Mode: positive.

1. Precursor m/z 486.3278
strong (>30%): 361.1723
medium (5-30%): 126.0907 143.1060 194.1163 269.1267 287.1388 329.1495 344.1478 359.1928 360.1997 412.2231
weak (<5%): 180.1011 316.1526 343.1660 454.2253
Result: The ion is C22H48NO10+. A better scan would help confirm this. Some main peaks are unassigned, so the spectrum may be mixed. RT = 6.7 min

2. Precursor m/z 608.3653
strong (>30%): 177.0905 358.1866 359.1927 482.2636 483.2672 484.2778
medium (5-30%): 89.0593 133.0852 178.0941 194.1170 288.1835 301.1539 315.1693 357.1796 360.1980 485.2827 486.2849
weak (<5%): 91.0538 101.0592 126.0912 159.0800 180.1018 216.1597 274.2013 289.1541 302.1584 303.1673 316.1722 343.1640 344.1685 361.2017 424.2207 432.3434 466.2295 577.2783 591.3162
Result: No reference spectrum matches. No formula scored well. Small ions: 133.0852 C6H13O3+, 89.0593 C4H9O2+. RT = 6.9 min

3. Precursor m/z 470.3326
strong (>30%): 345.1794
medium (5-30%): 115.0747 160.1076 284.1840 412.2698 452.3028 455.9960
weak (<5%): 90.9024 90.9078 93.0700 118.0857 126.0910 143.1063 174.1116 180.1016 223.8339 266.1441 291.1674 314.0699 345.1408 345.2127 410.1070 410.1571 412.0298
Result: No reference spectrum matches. No formula scored well. Small ions: 160.1076 C6H14N3O2+, 115.0747 C6H11O2+. RT = 6.8 min

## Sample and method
Source given for the study: environmental samples
Instrument: LTQ Orbitrap Elite
Sample: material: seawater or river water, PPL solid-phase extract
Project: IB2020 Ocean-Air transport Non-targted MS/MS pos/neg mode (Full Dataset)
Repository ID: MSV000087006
